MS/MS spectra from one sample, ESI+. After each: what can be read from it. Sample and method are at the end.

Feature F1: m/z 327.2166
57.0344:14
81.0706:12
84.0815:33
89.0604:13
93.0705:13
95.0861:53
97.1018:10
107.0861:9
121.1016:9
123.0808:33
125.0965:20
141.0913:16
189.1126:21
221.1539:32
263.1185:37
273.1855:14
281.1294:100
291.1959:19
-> Precursor loses 2 H2O to 291.1959, 3 H2O to 273.1855. By mass alone: 121.1016 C9H13+, 107.0861 C8H11+, 97.1018 C7H13+, 95.0861 C7H11+, 93.0705 C7H9+, 89.0604 C4H9O2+, 84.0815 C5H10N+, 81.0706 C6H9+, 57.0344 C3H5O+. Often a marker: 84.0815 (lysine or pipecolate immonium); isomers are possible. No formula scored well. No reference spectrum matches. tR 616 s.

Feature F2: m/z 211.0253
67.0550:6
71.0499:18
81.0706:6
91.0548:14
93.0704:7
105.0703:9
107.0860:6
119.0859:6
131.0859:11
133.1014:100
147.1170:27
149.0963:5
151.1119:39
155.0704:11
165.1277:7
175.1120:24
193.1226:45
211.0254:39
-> By mass alone: 91.0548 C7H7+. No formula scored well. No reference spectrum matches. tR 616 s.

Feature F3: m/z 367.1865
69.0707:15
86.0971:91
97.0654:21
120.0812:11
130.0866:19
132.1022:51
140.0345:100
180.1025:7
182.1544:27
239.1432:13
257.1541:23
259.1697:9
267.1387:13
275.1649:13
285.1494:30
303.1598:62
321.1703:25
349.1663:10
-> Candidate ion formulas, none certain: C18H27N2O6+ 0.62. If right, neutral C18H26N2O6, [M+H]+. If C18H27N2O6+: peaks explained: 275.1649 C17H23O3+, 259.1697 C17H23O2+, 257.1541 C17H21O2+, 239.1432 C17H19O+, 182.1544 C11H20NO+, 180.1025 C10H14NO2+, 140.0345 C6H6NO3+, 132.1022 C6H14NO2+, 130.0866 C6H12NO2+, 120.0812 C8H10N+, 97.0654 C6H9O+, 86.0971 C5H12N+, 69.0707 C5H9+. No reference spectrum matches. tR 616 s.

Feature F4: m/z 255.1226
81.0706:13 (C6H9+ (C7H10O5 lost))
123.0445:24 (C7H7O2+ (C6H12O3 lost))
134.0967:23
149.0965:17 (C10H13O+ (C3H6O4 lost))
152.1073:20
159.1172:14 (C12H15+ (CH4O5 lost))
163.0757:14 (C10H11O2+ (C3H8O3 lost))
173.0965:35 (C12H13O+ (CH6O4 lost))
175.0758:36 (C11H11O2+ (C2H8O3 lost))
177.0914:51 (C11H13O2+ (C2H6O3 lost))
191.1068:24 (C12H15O2+ (CH2O2 + H2O lost))
198.1129:40
201.0915:100 (C13H13O2+ (3 H2O lost))
210.1129:30
219.1021:31 (C13H15O3+ (2 H2O lost))
219.1374:16
237.0410:12
238.1077:12
-> Likely formula C13H18O5 ([M+H]+, ion C13H19O5+). This scan alone may not settle the call. tR 616 s.

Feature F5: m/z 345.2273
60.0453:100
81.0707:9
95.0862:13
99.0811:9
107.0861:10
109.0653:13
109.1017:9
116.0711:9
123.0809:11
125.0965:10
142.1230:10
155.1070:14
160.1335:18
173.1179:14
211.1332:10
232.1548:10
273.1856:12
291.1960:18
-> Ion formula probably C18H33O6+. This ion alone may not settle the call. Much of the strong signal is not assigned to this ion. tR 616 s.

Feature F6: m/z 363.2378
57.0345:10 (C3H5O+)
73.0293:32 (C3H5O2+)
80.0552:21
81.0707:16 (C6H9+)
89.0604:100 (C4H9O2+)
90.0637:13
95.0862:18 (C7H11+)
97.0655:13 (C6H9O+)
102.0681:16
107.0861:13 (C8H11+)
109.0653:13 (C7H9O+)
109.1017:14 (C8H13+)
123.0809:13 (C8H11O+)
133.0863:28 (C6H13O3+)
135.0809:10 (C9H11O+)
251.0474:19
281.1869:11
291.1962:13 (C18H27O3+ (H8O4 lost))
-> Ion formula probably C18H35O7+. tR 617 s.

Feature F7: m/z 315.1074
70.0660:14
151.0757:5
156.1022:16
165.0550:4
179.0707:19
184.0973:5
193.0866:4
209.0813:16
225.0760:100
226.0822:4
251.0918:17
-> Precursor loses CH2O2 + H2O to 251.0918. By mass alone: 70.0660 C4H8N+. No formula scored well. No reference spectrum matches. tR 617 s.

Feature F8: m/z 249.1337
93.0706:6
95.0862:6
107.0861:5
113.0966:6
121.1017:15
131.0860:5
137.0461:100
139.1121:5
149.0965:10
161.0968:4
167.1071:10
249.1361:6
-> Ion formula C11H21O6+; adduct and structure open. This ion alone may not settle the call. Much of the strong signal is not assigned to this ion. tR 617 s.

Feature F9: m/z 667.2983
140.0709:10 (C7H10NO2+)
164.0709:5 (C9H10NO2+)
166.0866:14 (C9H12NO2+)
287.1394:5 (C16H19N2O3+)
297.1240:5 (C17H17N2O3+)
311.1397:18 (C18H19N2O3+)
313.1195:8 (C17H17N2O4+)
337.1188:100 (C19H17N2O4+)
338.1265:36 (C16H20NO7+)
339.1344:14 (C19H19N2O4+)
369.1451:32 (C20H21N2O5+)
370.1527:9 (C17H24NO8+)
371.1606:7 (C20H23N2O5+)
452.2193:17 (C25H30N3O5+)
458.1724:6 (C26H24N3O5+)
476.1828:4 (C26H26N3O6+ (C8H17NO4 lost))
478.1987:15 (C26H28N3O6+ (C8H15NO4 lost))
510.2249:14 (C27H32N3O7+ (C7H11NO3 lost))
-> Likely formula C34H42N4O10 ([M+H]+, ion C34H43N4O10+). tR 618 s.

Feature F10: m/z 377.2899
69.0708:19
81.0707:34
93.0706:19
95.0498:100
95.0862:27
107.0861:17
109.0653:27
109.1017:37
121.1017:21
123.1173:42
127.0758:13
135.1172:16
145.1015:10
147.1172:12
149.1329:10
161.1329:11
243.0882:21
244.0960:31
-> Candidate ion formulas, none certain: C20H41O6+ 0.72. If right, neutral C20H40O6, [M+H]+. If C20H41O6+: assigned ions: 161.1329 C12H17+, 149.1329 C11H17+, 147.1172 C11H15+, 145.1015 C11H13+, 135.1172 C10H15+, 127.0758 C7H11O2+, 123.1173 C9H15+, 121.1017 C9H13+, 109.1017 C8H13+, 109.0653 C7H9O+, 107.0861 C8H11+, 95.0862 C7H11+, 95.0498 C6H7O+, 93.0706 C7H9+, 81.0707 C6H9+, 69.0708 C5H9+. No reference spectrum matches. tR 618 s.

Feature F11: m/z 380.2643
57.0345:13 (C3H5O+)
67.0551:9 (C5H7+)
81.0707:16 (C6H9+)
86.0971:11
93.0706:11 (C7H9+)
95.0862:23 (C7H11+)
97.0654:20 (C6H9O+)
107.0861:16 (C8H11+)
109.0654:14 (C7H9O+)
109.1017:19 (C8H13+)
120.0449:100
123.0809:15 (C8H11O+)
155.1071:22 (C9H15O2+)
189.1126:9 (C9H17O4+ (C9H21NO3 lost))
221.1539:12
273.1856:16
291.1963:30 (C18H27O3+ (H11NO4 lost))
362.2343:29
-> Ion formula probably C18H38NO7+. tR 618 s.

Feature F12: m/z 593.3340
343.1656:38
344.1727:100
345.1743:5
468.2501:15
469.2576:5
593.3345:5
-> Likely formula C33H44N4O6 ([M+H]+, ion C33H45N4O6+). tR 619 s.

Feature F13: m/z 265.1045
81.0706:18 (C6H9+ (C6H9NaO5 lost))
95.0861:23 (C7H11+ (C5H7NaO5 lost))
105.0704:19 (C8H9+ (C4H9NaO5 lost))
107.0860:20 (C8H11+ (C4H7NaO5 lost))
119.0859:19 (C9H11+ (C3H7NaO5 lost))
135.0807:29 (C9H11O+ (C3H7NaO4 lost))
137.0461:22
147.0443:21 (C9H7O2+ (C3H11NaO3 lost))
159.1171:18
167.0819:31
173.1328:18
175.0759:24 (C11H11O2+ (CH7NaO3 lost))
175.1121:18
187.1122:18
201.1281:25
247.1335:18
248.1258:24
265.1051:100 (C12H18NaO5+ (precursor))
-> Likely formula C12H18O5 ([M+Na]+, ion C12H18NaO5+). This ion alone may not settle the call. tR 620 s.

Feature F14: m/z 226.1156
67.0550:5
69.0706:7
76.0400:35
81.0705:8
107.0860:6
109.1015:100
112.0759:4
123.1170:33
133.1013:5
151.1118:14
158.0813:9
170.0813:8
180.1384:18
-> By mass alone: 76.0400 C2H6NO2+, 69.0706 C5H9+, 67.0550 C5H7+. No formula scored well. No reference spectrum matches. tR 621 s.

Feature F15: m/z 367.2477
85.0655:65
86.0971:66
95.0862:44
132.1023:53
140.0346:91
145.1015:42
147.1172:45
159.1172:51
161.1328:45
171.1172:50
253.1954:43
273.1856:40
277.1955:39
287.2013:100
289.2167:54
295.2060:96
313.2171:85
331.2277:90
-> Precursor loses 2 H2O to 331.2277, 3 H2O to 313.2171. By mass alone: 171.1172 C13H15+, 161.1328 C12H17+, 159.1172 C12H15+, 147.1172 C11H15+, 145.1015 C11H13+, 140.0346 C6H6NO3+, 95.0862 C7H11+, 86.0971 C5H12N+, 85.0655 C5H9O+. Often a marker: 86.0971 (leucine or isoleucine immonium); isomers are possible. No formula scored well. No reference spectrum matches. tR 622 s.

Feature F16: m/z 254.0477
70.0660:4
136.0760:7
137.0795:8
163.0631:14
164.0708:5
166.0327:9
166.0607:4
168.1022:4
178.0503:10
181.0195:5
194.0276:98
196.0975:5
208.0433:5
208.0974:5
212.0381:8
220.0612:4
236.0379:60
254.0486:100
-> Likely metal adduct ion. tR 622 s.

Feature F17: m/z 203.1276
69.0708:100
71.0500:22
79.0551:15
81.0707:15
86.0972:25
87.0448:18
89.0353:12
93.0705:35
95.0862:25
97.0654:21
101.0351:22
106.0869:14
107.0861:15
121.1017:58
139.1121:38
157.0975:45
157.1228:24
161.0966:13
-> Precursor loses CH2O2 to 157.1228, CH2O2 + H2O to 139.1121. By mass alone: 97.0654 C6H9O+, 95.0862 C7H11+, 87.0448 C4H7O2+, 86.0972 C5H12N+, 81.0707 C6H9+, 71.0500 C4H7O+, 69.0708 C5H9+. Often a marker: 86.0972 (leucine or isoleucine immonium); isomers are possible. No formula scored well. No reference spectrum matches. tR 622 s.

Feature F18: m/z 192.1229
67.0551:4 (C5H7+ (C3H11NO4 lost))
69.0707:4 (C5H9+ (C3H9NO4 lost))
83.0862:30 (C6H11+ (C2H7NO4 lost))
91.0549:6 (C7H7+ (CH11NO4 lost))
105.0704:5
111.0809:27 (C7H11O+ (CH7NO3 lost))
129.0914:8 (C7H13O2+ from *CCCCCCC(=O)O)
131.0859:6
133.1015:59
139.0757:7 (C8H11O2+ (2 H2O + NH3 lost))
146.0603:97
147.1171:9
157.0862:86 (C8H13O3+ (H2O + NH3 lost))
174.0553:13
175.0969:100 (C8H15O4+ (NH3 lost))
-> [M+NH4]+ of C8H14O4, probably Suberic acid, O=C(O)CCCCCCC(=O)O. Likely class: Fatty Acyls. tR 623 s.
Possible structures for C8H14O4 [M+NH4]+ (probability): Suberic acid, O=C(O)CCCCCCC(=O)O (80%); something else (20%)

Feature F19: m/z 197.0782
91.0549:44 (C7H7+ (CH7NaO4 lost))
95.0498:30 (C6H7O+ (C2H7NaO3 lost))
95.0862:41 (C7H11+ (CH3NaO4 lost))
97.0655:31 (C6H9O+ (C2H5NaO3 lost))
107.0861:27
109.1017:48
119.0860:40
123.0809:100 (C8H11O+ (H3NaO3 lost))
133.1016:73
137.0602:28 (C8H9O2+ (H5NaO2 lost))
137.0965:69
139.0757:52 (C8H11O2+ (H3NaO2 lost))
151.0759:29
151.1122:31
161.0965:28
179.0710:33
179.1069:50
197.0793:94 (C8H14NaO4+ (precursor))
-> Likely formula C8H14O4 ([M+Na]+, ion C8H14NaO4+). tR 623 s.

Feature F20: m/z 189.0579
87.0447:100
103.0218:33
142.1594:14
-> By mass alone: 87.0447 C4H7O2+. No formula scored well. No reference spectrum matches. tR 623 s.

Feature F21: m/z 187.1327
67.0551:39 (C5H7+ (C5H12O3 lost))
71.0500:26 (C4H7O+ (C6H12O2 lost))
81.0706:88 (C6H9+ (C4H10O3 lost))
85.0655:42 (C5H9O+ (C5H10O2 lost))
95.0862:44 (C7H11+ (C3H8O3 lost))
107.0861:22 (C8H11+ (C2H8O3 lost))
109.0654:76 (C7H9O+ (C3H10O2 lost))
109.1017:58 (C8H13+ (C2H6O3 lost))
123.0809:50 (C8H11O+ (C2H8O2 lost))
123.1173:46 (C9H15+ (CH2O2 + H2O lost))
127.0758:21 (C7H11O2+ (C3H8O lost))
133.1015:36 (C10H13+ (3 H2O lost))
140.1073:35
141.0917:32 (C8H13O2+ (C2H6O lost))
141.1107:47
142.1594:100
151.1121:32 (C10H15O+ (2 H2O lost))
169.1227:21 (C10H17O2+ (H2O lost))
-> Likely formula C10H18O3 ([M+H]+, ion C10H19O3+). tR 624 s.

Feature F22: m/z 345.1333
81.0706:12 (C6H9+)
86.0971:7
97.0654:8 (C6H9O+)
99.0810:15 (C6H11O+)
115.0758:7 (C6H11O2+)
211.0758:100 (C14H11O2+ (C5H10O4 lost))
225.0915:34 (C15H13O2+ (C4H8O4 lost))
249.0913:7 (C17H13O2+ (C2H8O4 lost))
253.0863:8 (C16H13O3+ (C3H8O3 lost))
255.0652:30 (C15H11O4+ (C4H10O2 lost))
263.1071:19 (C18H15O2+ (CH6O4 lost))
273.0917:9 (C19H13O2+ (H8O4 lost))
273.1855:9
291.1022:13 (C19H15O3+ (3 H2O lost))
291.1959:15
297.0763:6 (C17H13O5+ (C2H8O lost))
309.1128:8 (C19H17O4+ (2 H2O lost))
315.0869:9 (C17H15O6+ (C2H6 lost))
-> Likely formula C19H20O6 ([M+H]+, ion C19H21O6+). tR 624 s.
Possible structures for C19H20O6 [M+H]+ (probability): carpinontriol B, O=C1CCc2ccc(O)c(c2)-c2cc(ccc2O)CC(O)C(O)C1O (9%); O=C1CC(O)Cc2ccc(O)c(c2)-c2cc(ccc2O)CC(O)C1O (5%); Carpinontriol A, O=C1CC(O)C(O)Cc2ccc(O)c(c2)-c2cc(ccc2O)CC1O (4%); something else (82%)

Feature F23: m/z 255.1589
67.0551:49 (C5H7+ (C9H16O4 lost))
69.0708:50 (C5H9+ (C9H14O4 lost))
81.0706:78 (C6H9+ (C8H14O4 lost))
93.0706:72 (C7H9+ (C7H14O4 lost))
95.0862:57 (C7H11+ (C7H12O4 lost))
107.0861:59 (C8H11+ (C6H12O4 lost))
119.0860:50 (C9H11+ (C5H12O4 lost))
135.0809:50 (C9H11O+ (C5H12O3 lost))
145.1015:46 (C11H13+ (C3H10O4 lost))
147.0808:53
153.0913:48 (C9H13O2+ (C5H10O2 lost))
159.1172:75 (C12H15+ (C2H8O4 lost))
163.1121:51 (C11H15O+ (C3H8O3 lost))
173.1329:48 (C13H17+ (CH6O4 lost))
177.1279:47 (C12H17O+ (C2H6O3 lost))
191.1437:47 (C13H19O+ (CH2O2 + H2O lost))
219.1384:95 (C14H19O2+ (2 H2O lost))
238.1078:100
-> Likely formula C14H22O4 ([M+H]+, ion C14H23O4+). tR 624 s.

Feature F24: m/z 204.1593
70.0660:9 (C4H8N+ (C6H14O3 lost))
71.0864:7 (C5H11+ from *CCCCC)
86.0972:10 (C5H12N+ (C5H10O3 lost))
88.0764:62 (C4H10NO+ (C6H12O2 lost))
99.0811:7 (C6H11O+ from *C(=O)CCCCC)
106.0868:100 (C4H12NO2+ from *N(CCO)CCO)
109.0654:5 (C7H9O+ (C3H13NO2 lost))
143.1070:36 (C8H15O2+ (C2H7NO lost))
158.1178:6 (C8H16NO2+ (C2H6O lost))
169.0863:5
186.1496:5 (C10H20NO2+ (H2O lost))
204.1603:7 (C10H22NO3+ (precursor))
-> [M+H]+ of C10H21NO3, probably N,N-bis(2-hydroxyethyl)hexanamide, CCCCCC(=O)N(CCO)CCO. Likely class: Fatty Acyls. tR 624 s.
Possible structures for C10H21NO3 [M+H]+ (probability): N,N-bis(2-hydroxyethyl)hexanamide, CCCCCC(=O)N(CCO)CCO (74%); something else (26%)

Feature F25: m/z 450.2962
70.0659:3 (C4H8N+)
81.0706:2 (C6H9+)
83.0611:2 (C4H7N2+)
84.0815:2 (C5H10N+)
86.0971:2 (C5H12N+)
95.0610:3 (C5H7N2+)
95.0862:1 (C7H11+)
110.0718:24 (C5H8N3+)
112.0874:5 (C5H10N3+)
113.0715:1 (C5H9N2O+)
124.0396:3 (C6H6NO2+)
156.0771:26 (C6H10N3O2+)
188.0710:2 (C11H10NO2+)
404.2914:35 (C23H38N3O3+ (CH2O2 lost))
405.2769:2 (C23H37N2O4+ (CH3NO lost))
406.3070:6 (C23H40N3O3+ (CO2 lost))
432.2896:2 (C24H38N3O4+ (H2O lost))
450.2965:100 (C24H40N3O5+ (precursor))
-> Likely formula C24H39N3O5 ([M+H]+, ion C24H40N3O5+). Likely class: Carboxylic acids and derivatives. tR 624 s.

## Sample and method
Organism: Mus musculus
Acquired on: Q-Exactive
Study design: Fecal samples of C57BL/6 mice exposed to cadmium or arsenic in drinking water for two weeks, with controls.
Sample: material: feces; time: 2 weeks exposure; method: nanoLC Q-Exactive positive DDA; strain: C57BL/6; medium: drinking water
Data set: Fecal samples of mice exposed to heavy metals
